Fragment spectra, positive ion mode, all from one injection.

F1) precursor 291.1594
273.150:999 255.138:526[C17H19O2+] 291.161:488[C17H23O4+ precursor] 245.154:442[C16H21O2+] 227.143:423[C16H19O+] 145.101:396[C11H13+] 157.178:307 157.102:283[C12H13+] 105.070:271[C8H9+] 199.148:267[C15H19+] 131.086:264[C10H11+] 209.133:264[C16H17+] 119.086:254[C9H11+] 107.086:243[C8H11+] 95.086:229[C7H11+] 159.117:222[C12H15+] 161.096:221[C11H13O+] 93.070:218[C7H9+] 171.117:217[C13H15+] 143.086:217[C11H11+] 185.133:216[C14H17+] 213.127:208[C15H17O+]
-> The ion is C17H23O4+. (p = 1.00). RT = 6.7 min

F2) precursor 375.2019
85.029:999[C4H5O2+] 129.018:507[C5H5O4+] 157.013:378[C6H5O5+] 185.081:244[C9H13O4+] 86.032:238 211.060:222 139.003:191 298.210:178 183.066:146[C9H11O4+] 357.202:137 107.086:98[C8H11+] 81.070:97[C6H9+] 95.086:87[C7H11+] 105.070:81[C8H9+] 109.101:80[C8H13+] 95.049:80[C6H7O+] 121.101:78[C9H13+] 145.101:78[C11H13+] 93.070:75[C7H9+] 119.086:73[C9H11+] 157.102:71[C12H13+] 109.065:70[C7H9O+]
-> Likely formula C18H30O8 ([M+H]+, ion C18H31O8+). Class: Carboxylic acids and derivatives. (p = 0.88). RT = 6.8 min

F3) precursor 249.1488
249.149:999[C15H21O3+ precursor] 231.138:521[C15H19O2+] 189.128:386[C13H17O+] 213.128:374[C15H17O+] 193.086:305[C11H13O3+] 133.101:277[C10H13+] 119.086:246[C9H11+] 231.101:213 161.096:212[C11H13O+] 157.101:208[C12H13+] 175.076:203[C11H11O2+] 145.101:196[C11H13+] 147.081:187[C10H11O+] 203.143:185[C14H19O+] 185.133:183[C14H17+] 105.070:182[C8H9+] 203.106:179[C13H15O2+] 171.117:179[C13H15+] 149.096:176[C10H13O+] 107.086:174[C8H11+] 143.107:161[C8H15O2+] 189.090:154
-> Likely formula C15H20O3 ([M+H]+, ion C15H21O3+). (p = 0.86). RT = 6.9 min

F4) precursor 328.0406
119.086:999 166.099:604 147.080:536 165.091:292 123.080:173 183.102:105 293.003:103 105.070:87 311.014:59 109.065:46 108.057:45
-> Ranked ion formulas (unconfirmed): C14H15ClNO4S+ 0.41. Neutral losses: H2O + NH3 to 293.003. Fragments with one fitting formula: 123.080 C8H11O+, 119.086 C9H11+, 105.070 C8H9+. RT = 7.0 min

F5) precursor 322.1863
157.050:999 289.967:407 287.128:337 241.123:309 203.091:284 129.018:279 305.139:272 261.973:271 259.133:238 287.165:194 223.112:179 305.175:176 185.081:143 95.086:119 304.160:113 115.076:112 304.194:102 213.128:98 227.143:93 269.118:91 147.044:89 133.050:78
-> The ion is C14H28NO7+. A better scan would help confirm this. Much of the strong signal is not assigned to this ion. RT = 7.0 min

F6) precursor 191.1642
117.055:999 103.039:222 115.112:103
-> Tentative composition C10H23O3+. This ion alone may not settle the call. Much of the strong signal is not assigned to this ion. RT = 7.1 min

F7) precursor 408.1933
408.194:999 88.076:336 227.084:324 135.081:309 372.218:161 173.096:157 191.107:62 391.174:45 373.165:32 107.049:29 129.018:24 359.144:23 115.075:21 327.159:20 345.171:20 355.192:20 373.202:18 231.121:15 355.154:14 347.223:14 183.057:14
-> Ranked ion formulas (unconfirmed): C20H27FN3O5+ 0.90. Top candidate: [M+H]+ of C20H26FN3O5. Under C20H27FN3O5+: fragments: 227.084 C10H12FN2O3+, 191.107 C12H15O2+, 183.057 C8H8FN2O2+, 173.096 C12H13O+, 135.081 C9H11O+, 129.018 C5H5O4+, 115.075 C6H11O2+, 107.049 C7H7O+, 88.076 C4H10NO+. RT = 7.1 min

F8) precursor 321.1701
321.170:999[C18H25O5+ precursor] 199.076:646 243.138:575[C16H19O2+] 303.159:543[C18H23O4+] 217.086:515[C13H13O3+] 107.086:438[C8H11+] 229.123:434[C15H17O2+] 261.149:417[C16H21O3+] 257.154:415[C17H21O2+] 225.128:411[C16H17O+] 119.086:405[C9H11+] 275.164:369[C17H23O3+] 157.101:366[C12H13+] 183.117:353[C14H15+] 215.143:352[C15H19O+] 285.149:348[C18H21O3+] 197.133:337[C15H17+] 145.101:329[C11H13+] 105.070:310[C8H9+] 81.070:308[C6H9+] 271.133:304[C17H19O3+] 93.070:302[C7H9+]
-> The ion is C18H25O5+. (p = 1.00). RT = 7.2 min

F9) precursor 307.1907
151.076:999[C9H11O2+] 290.147:626 207.138:402[C13H19O2+] 189.128:282[C13H17O+] 307.190:236[C18H27O4+ precursor] 272.137:199 226.131:180 244.142:165 123.081:127[C8H11O+] 289.180:123[C18H25O3+] 109.065:96[C7H9O+] 93.070:72[C7H9+] 289.144:64 243.138:56[C16H19O2+] 105.070:56[C8H9+] 81.070:56[C6H9+] 271.169:54[C18H23O2+] 119.086:54[C9H11+] 187.112:52[C13H15O+] 249.149:52[C15H21O3+] 145.101:48[C11H13+] 107.086:47[C8H11+]
-> The ion is C18H27O4+. A better scan would help confirm this. (p = 0.98). RT = 7.2 min

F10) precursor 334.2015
334.203:999[C19H28NO4+ precursor] 316.193:343 157.013:277 289.142:203 139.003:183 243.138:142[C16H19O2+] 317.176:139[C19H25O4+] 317.139:129 87.044:105[C4H7O2+] 95.086:96[C7H11+] 299.165:94[C19H23O3+] 316.158:91 271.134:89[C17H19O3+] 170.154:85[C10H20NO+] 225.129:82[C16H17O+] 107.086:79[C8H11+] 105.070:77[C8H9+] 93.070:73[C7H9+] 299.128:70 91.054:64[C7H7+] 85.065:61[C5H9O+] 81.070:60[C6H9+]
-> Tentative composition C19H28NO4+. (p = 0.88). RT = 7.2 min

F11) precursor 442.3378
99.044:999[C5H7O2+] 117.091:860[C6H13O2+] 89.060:483[C4H9O2+] 175.133:327[C9H19O3+] 133.086:307[C6H13O3+] 117.055:299[C5H9O3+] 115.075:150[C6H11O2+] 233.175:133[C12H25O4+] 99.081:132[C6H11O+] 425.312:108[C21H45O8+] 407.214:107 87.044:97[C4H7O2+] 81.070:83[C6H9+] 389.198:73 177.112:65[C8H17O4+] 97.065:52[C6H9O+] 343.191:52 407.167:50 119.086:45[C9H11+] 135.081:44[C9H11O+] 361.204:44 95.086:42[C7H11+]
-> [M+NH4]+ of C21H44O8; a weak lead is PPG (7), CC(O)COC(C)COC(C)COC(C)COC(C)COC(C)COC(C)CO or something close to it. (p = 0.56). RT = 7.3 min

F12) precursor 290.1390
209.096:999[C15H13O+] 273.112:669[C16H17O4+] 228.232:419 227.107:306[C15H15O2+] 133.029:191[C8H5O2+] 255.102:108[C16H15O3+] 88.076:75 135.044:71[C8H7O2+] 290.141:60[C16H20NO4+ precursor] 102.091:54 193.101:41[C15H13+]
-> Likely formula C16H16O4 ([M+NH4]+, ion C16H20NO4+). (p = 0.88). RT = 7.3 min

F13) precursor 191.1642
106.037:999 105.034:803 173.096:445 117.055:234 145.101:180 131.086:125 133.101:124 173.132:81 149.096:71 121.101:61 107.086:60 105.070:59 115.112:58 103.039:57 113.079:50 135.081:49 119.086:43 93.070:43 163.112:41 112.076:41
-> Tentative composition C10H23O3+. A better scan would help confirm this. RT = 7.3 min

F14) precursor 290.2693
184.206:999[C12H26N+] 290.269:802[C16H36NO3+ precursor] 209.096:509 273.112:331 227.107:159 133.028:87 255.102:63
-> [M+H]+ of C16H35NO3; a weak lead is 2-[2-[2-(decylamino)ethoxy]ethoxy]ethanol, CCCCCCCCCCNCCOCCOCCO or something close to it. (p = 0.57). RT = 7.4 min.
Ranked candidates for C16H35NO3 [M+H]+: 57% 2-[2-[2-(decylamino)ethoxy]ethoxy]ethanol, CCCCCCCCCCNCCOCCOCCO; 43% something else

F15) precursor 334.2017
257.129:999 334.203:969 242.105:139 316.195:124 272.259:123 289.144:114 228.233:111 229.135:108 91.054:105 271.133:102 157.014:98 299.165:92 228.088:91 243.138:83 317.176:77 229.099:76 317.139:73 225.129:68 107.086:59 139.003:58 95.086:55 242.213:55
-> Likely formula C19H24O4 ([M+NH4]+, ion C19H28NO4+). RT = 7.4 min

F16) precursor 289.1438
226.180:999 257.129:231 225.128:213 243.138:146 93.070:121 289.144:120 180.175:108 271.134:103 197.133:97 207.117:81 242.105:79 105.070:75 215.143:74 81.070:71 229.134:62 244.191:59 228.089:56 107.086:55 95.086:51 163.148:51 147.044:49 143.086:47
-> The ion is C17H21O4+. Much of the strong signal is not assigned to this ion. RT = 7.4 min

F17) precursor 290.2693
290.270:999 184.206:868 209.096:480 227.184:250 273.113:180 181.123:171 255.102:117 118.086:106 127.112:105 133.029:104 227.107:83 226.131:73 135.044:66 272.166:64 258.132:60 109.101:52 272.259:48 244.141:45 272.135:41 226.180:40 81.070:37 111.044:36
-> Likely formula C16H35NO3 ([M+H]+, ion C16H36NO3+). RT = 7.4 min

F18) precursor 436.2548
201.112:999[C10H17O4+] 129.055:580[C6H9O3+] 147.065:505[C6H11O4+] 111.044:411[C6H7O2+] 101.060:245[C5H9O2+] 183.102:153[C10H15O3+] 329.160:116 401.219:68[C20H33O8+] 83.049:40[C5H7O+]
-> Tentatively (AA-BD)2 linear, O=C(O)CCCCC(=O)OCCCCOC(=O)CCCCC(=O)OCCCCO (C20H34O9, [M+NH4]+). (p = 0.63). RT = 7.5 min.
Ranked candidates for C20H34O9 [M+NH4]+: 63% (AA-BD)2 linear, O=C(O)CCCCC(=O)OCCCCOC(=O)CCCCC(=O)OCCCCO; 37% something else

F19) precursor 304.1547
184.206:999 223.112:869[C16H15O+] 287.128:636[C17H19O4+] 269.117:587[C17H17O3+] 225.128:391[C16H17O+] 241.122:330[C16H17O2+] 147.044:236[C9H7O2+] 149.060:149[C9H9O2+] 197.132:143[C15H17+] 304.155:47[C17H22NO4+ precursor] 208.088:45
-> Likely formula C17H18O4 ([M+NH4]+, ion C17H22NO4+). (p = 0.93). RT = 7.5 min

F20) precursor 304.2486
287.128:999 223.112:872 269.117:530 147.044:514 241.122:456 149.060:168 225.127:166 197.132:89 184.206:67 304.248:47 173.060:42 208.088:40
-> Tentative composition C16H34NO4+. This ion alone may not settle the call. Much of the strong signal is not assigned to this ion. RT = 7.6 min

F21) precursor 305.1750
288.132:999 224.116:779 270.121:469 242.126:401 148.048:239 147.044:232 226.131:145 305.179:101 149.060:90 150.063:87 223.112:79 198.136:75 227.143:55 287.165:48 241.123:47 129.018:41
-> The ion is C18H25O4+. A better scan would help confirm this. Much of the strong signal is not assigned to this ion. RT = 7.6 min

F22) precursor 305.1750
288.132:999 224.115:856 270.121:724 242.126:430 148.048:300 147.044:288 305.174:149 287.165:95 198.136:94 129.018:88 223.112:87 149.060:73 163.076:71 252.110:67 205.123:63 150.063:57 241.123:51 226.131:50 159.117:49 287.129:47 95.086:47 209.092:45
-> The ion is C18H25O4+. A better scan would help confirm this. Much of the strong signal is not assigned to this ion. RT = 7.8 min

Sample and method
Source given for the study: environmental samples
Instrument: Q Exactive
Study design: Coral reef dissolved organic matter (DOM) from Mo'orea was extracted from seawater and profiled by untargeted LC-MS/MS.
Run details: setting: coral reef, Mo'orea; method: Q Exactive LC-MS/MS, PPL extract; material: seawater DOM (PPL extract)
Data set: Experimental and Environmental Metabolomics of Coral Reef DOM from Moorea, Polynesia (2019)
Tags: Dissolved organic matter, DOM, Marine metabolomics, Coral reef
